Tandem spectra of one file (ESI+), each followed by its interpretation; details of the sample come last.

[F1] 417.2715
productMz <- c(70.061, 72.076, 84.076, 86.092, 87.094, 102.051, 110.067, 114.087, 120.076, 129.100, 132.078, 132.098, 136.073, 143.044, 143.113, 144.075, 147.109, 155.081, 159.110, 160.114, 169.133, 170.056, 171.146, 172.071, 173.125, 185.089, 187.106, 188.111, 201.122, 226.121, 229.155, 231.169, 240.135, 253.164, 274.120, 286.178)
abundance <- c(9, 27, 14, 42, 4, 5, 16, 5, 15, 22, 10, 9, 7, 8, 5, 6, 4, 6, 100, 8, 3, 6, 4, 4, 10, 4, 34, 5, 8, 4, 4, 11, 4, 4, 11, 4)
Ion formula C19H37N4O6+; adduct and structure open. This scan alone may not settle the call. Observed at 3.6 min.

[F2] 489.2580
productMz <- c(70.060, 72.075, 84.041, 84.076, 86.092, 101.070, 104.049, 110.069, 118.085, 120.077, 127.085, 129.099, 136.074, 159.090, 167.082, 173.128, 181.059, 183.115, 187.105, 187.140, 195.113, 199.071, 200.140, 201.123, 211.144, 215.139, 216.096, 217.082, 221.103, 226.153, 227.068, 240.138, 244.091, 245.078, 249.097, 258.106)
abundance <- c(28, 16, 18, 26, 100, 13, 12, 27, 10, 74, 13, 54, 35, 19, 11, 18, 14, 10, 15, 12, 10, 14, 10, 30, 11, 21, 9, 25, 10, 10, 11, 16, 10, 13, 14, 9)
assignment <- c(NA, NA, NA, NA, NA, NA, "C7H6N+", NA, NA, NA, NA, NA, NA, NA, "C8H11N2O2+", "C8H17N2O2+", NA, NA, NA, NA, "C10H15N2O2+", "C8H11N2O4+", "C9H18N3O2+", NA, "C11H19N2O2+", NA, NA, "C8H13N2O5+", NA, NA, "C12H9N3O2+•", "C16H18NO+", NA, "C9H13N2O6+", "C10H17O7+", NA)
Ion C21H37N4O9+, likely [M+H]+ of C21H36N4O9; structure open. This scan alone may not settle the call. Observed at 3.7 min.

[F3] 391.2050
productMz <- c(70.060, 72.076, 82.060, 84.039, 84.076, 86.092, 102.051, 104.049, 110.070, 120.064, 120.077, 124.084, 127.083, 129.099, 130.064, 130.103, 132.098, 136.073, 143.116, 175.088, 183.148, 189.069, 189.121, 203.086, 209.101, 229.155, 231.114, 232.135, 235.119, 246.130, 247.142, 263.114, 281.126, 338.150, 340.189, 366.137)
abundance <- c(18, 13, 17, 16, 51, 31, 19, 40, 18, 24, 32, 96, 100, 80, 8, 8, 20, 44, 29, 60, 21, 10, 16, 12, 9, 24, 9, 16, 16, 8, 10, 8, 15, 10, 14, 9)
Fragments with one fitting formula: 130.064 C9H8N+, 104.049 C7H6N+. Observed at 3.5 min.

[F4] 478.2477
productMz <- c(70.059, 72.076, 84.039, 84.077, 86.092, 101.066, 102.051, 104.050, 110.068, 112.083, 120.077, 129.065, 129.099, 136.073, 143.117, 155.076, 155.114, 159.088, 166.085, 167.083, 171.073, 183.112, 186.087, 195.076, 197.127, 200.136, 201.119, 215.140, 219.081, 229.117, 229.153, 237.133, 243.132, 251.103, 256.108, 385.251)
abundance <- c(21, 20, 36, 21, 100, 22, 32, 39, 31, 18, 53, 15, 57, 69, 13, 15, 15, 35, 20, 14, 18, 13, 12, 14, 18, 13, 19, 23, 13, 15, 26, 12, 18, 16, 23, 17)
Fragments with one fitting formula: 129.065 C5H9N2O2+, 104.050 C7H6N+. Observed at 3.7 min.

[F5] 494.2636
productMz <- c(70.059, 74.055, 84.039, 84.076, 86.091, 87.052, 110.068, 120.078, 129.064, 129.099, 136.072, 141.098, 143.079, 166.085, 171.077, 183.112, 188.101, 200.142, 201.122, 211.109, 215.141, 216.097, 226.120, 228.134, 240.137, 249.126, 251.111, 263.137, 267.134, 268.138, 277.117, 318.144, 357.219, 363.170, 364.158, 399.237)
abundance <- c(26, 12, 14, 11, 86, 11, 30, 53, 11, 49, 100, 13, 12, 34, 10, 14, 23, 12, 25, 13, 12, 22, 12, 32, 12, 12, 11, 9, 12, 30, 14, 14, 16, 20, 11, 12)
assignment <- c(NA, NA, NA, NA, NA, NA, NA, NA, NA, NA, NA, NA, NA, "C7H10N4O+•", "C7H11N2O3+", "C7H13N5O+•", NA, NA, NA, "C10H15N2O3+", NA, "C8H14N3O4+", NA, "C10H18N3O3+", "C16H18NO+", "C16H15N3+•", NA, NA, "C13H19N2O4+", "C10H22NO7+", NA, "C16H20N3O4+", "C21H29N2O3+", "C22H23N2O3+", NA, NA)
Tentative composition C23H36N5O7+. This scan alone may not settle the call. Observed at 3.4 min.

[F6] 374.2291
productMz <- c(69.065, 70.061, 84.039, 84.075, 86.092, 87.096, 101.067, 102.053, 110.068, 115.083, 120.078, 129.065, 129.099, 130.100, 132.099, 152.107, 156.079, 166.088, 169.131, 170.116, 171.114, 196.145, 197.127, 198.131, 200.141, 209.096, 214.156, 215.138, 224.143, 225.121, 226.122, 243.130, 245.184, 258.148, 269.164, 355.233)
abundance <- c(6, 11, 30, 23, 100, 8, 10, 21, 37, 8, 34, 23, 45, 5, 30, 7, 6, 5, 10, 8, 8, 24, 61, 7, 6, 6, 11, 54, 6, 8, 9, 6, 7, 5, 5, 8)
Ion formula C17H32N3O6+; adduct and structure open. This scan alone may not settle the call. Observed at 3.5 min.

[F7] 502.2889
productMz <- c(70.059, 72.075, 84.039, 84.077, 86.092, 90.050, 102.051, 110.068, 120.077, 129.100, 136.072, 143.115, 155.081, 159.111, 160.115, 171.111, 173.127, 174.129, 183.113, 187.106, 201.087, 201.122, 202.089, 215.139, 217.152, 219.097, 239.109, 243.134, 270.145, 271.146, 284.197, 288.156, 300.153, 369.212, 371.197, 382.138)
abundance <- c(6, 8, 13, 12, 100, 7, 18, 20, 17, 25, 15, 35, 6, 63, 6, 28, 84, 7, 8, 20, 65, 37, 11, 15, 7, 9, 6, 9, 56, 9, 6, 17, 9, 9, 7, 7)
assignment <- c(NA, NA, NA, NA, NA, NA, NA, NA, NA, NA, NA, NA, "C7H11N2O2+", NA, NA, NA, NA, NA, "C9H15N2O2+", NA, "C8H13N2O4+", NA, NA, NA, NA, "C8H15N2O5+", NA, "C11H19N2O4+", "C12H20N3O4+", NA, "C14H26N3O3+", "C12H22N3O5+", NA, NA, "C21H27N2O4+", NA)
Ion C22H40N5O8+, likely [M+H]+ of C22H39N5O8; structure open. This scan alone may not settle the call. Observed at 3.6 min.

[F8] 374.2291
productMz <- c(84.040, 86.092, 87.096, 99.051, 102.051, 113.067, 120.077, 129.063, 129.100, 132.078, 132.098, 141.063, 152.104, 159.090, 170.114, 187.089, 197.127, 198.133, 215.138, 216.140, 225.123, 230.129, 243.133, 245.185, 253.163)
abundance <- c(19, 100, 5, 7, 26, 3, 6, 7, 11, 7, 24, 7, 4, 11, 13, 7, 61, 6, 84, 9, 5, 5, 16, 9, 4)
Ion formula C17H32N3O6+; adduct and structure open. This scan alone may not settle the call. Observed at 3.6 min.

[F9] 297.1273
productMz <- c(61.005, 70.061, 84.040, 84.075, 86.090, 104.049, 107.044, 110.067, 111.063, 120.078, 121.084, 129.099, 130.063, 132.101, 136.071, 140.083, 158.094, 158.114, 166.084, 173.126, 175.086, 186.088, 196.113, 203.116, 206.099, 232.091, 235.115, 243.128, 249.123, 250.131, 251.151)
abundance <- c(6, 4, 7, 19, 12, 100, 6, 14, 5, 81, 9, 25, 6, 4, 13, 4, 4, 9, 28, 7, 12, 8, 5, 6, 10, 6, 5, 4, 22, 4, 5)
assignment <- c(NA, NA, NA, NA, NA, "C7H6N+", NA, NA, NA, NA, NA, NA, NA, NA, NA, NA, NA, NA, NA, NA, "C10H11N2O+", NA, "C14H14N+", NA, "C12H16NS+ (loss of C2H5NO3)", NA, NA, NA, "C13H17N2O3+ (loss of CH4S)", NA, NA)
Ion C14H21N2O3S+, likely [M+H]+ of C14H20N2O3S; structure open. This scan alone may not settle the call. Observed at 3.3 min.

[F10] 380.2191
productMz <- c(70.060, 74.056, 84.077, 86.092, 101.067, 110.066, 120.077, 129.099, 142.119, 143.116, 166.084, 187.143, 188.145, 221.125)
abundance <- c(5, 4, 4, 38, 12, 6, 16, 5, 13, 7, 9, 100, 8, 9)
Ion formula C19H30N3O5+; adduct and structure open. This scan alone may not settle the call. Observed at 3.7 min.

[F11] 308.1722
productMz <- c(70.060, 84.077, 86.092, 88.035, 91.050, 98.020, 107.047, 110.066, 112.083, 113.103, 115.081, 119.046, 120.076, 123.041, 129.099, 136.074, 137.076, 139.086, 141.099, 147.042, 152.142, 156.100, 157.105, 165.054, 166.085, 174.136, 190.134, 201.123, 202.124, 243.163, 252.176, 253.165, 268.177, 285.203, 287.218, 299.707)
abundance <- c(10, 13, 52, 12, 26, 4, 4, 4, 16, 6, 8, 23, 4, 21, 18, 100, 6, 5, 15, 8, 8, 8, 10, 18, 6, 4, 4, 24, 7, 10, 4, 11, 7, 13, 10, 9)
Tentative composition C13H26NO7+. The call may need more than this one scan. Some main peaks are unassigned, so the spectrum may be mixed. Observed at 3.4 min.

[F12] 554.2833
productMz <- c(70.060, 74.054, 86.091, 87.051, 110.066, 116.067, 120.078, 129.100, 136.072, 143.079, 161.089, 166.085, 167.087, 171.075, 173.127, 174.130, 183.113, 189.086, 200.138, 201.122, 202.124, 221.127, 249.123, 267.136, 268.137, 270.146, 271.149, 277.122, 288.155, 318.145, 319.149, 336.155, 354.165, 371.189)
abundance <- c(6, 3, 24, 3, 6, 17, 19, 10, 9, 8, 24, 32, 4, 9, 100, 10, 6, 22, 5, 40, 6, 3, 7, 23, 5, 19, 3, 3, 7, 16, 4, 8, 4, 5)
assignment <- c(NA, NA, NA, NA, NA, NA, NA, NA, NA, NA, NA, "C7H10N4O+•", NA, NA, NA, NA, "C9H15N2O2+", NA, NA, NA, NA, NA, "C13H17N2O3+", "C16H17N3O+•", NA, "C12H20N3O4+", NA, NA, "C12H22N3O5+", "C16H20N3O4+", NA, "C16H22N3O5+", NA, NA)
Ion C25H40N5O9+, likely [M+H]+ of C25H39N5O9; structure open. Observed at 3.6 min.
Possible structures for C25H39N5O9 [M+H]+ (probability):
- CC(C)CC(NC(=O)C(N)CO)C(=O)NC(CO)C(=O)NC(C(=O)NC(Cc1ccccc1)C(=O)O)C(C)O (in silico): 0.07
- CCC(C)C(NC(=O)C(N)CO)C(=O)NC(CO)C(=O)NC(C(=O)NC(Cc1ccccc1)C(=O)O)C(C)O (in silico): 0.04
- not listed: 0.89

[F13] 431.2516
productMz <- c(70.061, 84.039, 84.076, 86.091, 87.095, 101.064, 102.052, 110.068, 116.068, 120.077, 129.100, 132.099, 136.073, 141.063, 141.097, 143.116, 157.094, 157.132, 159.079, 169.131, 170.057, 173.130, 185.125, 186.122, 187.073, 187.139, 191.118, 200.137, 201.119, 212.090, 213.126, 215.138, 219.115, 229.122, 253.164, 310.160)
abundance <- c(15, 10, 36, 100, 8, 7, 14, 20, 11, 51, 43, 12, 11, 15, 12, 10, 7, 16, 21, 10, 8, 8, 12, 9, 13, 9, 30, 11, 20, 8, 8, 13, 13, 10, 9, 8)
Tentative composition C19H35N4O7+. The call may need more than this one scan. Observed at 3.7 min.

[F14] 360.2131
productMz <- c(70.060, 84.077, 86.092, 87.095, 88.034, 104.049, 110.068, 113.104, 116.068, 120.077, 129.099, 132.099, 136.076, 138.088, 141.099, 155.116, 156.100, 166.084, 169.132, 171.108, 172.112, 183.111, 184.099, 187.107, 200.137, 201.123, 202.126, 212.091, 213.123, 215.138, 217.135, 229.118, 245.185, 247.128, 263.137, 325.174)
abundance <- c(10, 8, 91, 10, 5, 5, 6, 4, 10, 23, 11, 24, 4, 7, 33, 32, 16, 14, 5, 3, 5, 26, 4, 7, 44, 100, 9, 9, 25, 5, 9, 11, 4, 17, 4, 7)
Tentative composition C16H30N3O6+. This scan alone may not settle the call. Observed at 3.6 min.

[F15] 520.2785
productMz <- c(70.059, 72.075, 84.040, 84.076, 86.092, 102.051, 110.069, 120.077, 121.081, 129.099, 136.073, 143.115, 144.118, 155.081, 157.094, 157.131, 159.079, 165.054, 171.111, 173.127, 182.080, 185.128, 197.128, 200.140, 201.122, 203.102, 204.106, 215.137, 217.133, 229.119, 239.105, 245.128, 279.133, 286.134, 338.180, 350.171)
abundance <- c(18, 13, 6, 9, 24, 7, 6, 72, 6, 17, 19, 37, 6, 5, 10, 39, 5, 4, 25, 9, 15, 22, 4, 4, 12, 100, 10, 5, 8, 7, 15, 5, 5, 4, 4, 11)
assignment <- c(NA, NA, NA, NA, NA, NA, NA, NA, NA, NA, NA, NA, NA, NA, NA, NA, NA, NA, NA, NA, "C9H12NO3+", NA, NA, "C9H18N3O2+", NA, NA, NA, NA, NA, "C10H17N2O4+", "C14H13N3O+•", "C14H17N2O2+", "C14H19N2O4+", "C19H16N3+", NA, "C17H24N3O5+")
Tentative composition C25H38N5O7+. Observed at 3.6 min.

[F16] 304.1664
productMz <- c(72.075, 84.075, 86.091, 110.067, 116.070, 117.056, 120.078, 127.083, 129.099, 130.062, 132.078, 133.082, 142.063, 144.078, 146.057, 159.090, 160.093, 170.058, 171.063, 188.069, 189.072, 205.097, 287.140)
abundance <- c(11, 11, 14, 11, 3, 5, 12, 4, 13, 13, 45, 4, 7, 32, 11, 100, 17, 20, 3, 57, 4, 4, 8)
Tentative composition C16H22N3O3+. This scan alone may not settle the call. Observed at 3.3 min.

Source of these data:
Species: Homo sapiens
Instrument: maXis
This injection: clinical group: cystic fibrosis; material: sputum; extract: ethyl acetate and methanol; method: Bruker maXis Impact II, C18 reversed-phase LC-MS/MS
Title: Longitudinal CF Sputum Samples
Repository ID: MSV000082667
